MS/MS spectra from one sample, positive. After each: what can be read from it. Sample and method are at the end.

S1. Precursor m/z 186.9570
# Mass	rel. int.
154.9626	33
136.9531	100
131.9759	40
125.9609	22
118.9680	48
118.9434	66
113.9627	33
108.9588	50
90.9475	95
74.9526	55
Reads as inorganic or metal-containing ion. A better scan would help confirm this. Eluted at 0.2 min.

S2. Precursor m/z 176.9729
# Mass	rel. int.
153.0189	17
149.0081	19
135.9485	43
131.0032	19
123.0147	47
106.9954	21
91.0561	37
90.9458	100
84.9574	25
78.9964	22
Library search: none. No formula scored well. Precursor loses H3PO4 to 78.9964. Eluted at 0.8 min.

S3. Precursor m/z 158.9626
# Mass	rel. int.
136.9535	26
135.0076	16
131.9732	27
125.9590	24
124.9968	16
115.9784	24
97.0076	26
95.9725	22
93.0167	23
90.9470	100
Reads as inorganic or metal-containing ion. A better scan would help confirm this. Eluted at 0.3 min.

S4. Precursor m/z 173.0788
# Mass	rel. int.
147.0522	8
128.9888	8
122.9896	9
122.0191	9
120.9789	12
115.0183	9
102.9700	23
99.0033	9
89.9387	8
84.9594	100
Reads as inorganic or metal-containing ion. A better scan would help confirm this. Eluted at 1.2 min.

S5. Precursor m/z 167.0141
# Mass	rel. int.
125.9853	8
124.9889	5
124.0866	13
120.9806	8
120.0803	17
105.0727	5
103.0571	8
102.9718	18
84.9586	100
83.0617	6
Reads as inorganic or metal-containing ion. Eluted at 1.0 min.

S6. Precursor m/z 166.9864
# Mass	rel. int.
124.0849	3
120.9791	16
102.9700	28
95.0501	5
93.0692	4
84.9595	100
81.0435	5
Reads as inorganic or metal-containing ion. Eluted at 0.4 min.

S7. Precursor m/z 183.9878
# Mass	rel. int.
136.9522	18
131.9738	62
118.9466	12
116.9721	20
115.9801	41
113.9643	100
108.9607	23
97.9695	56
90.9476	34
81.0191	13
Reads as inorganic or metal-containing ion. Eluted at 0.4 min.

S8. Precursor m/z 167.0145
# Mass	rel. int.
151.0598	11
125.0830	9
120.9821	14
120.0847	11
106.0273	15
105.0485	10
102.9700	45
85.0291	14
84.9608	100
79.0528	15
Reads as calcium adduct ion (CaC5H7N2O2+). A better scan would help confirm this. Eluted at 0.4 min.

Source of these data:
MS platform: maXis
Run type: blank
Project: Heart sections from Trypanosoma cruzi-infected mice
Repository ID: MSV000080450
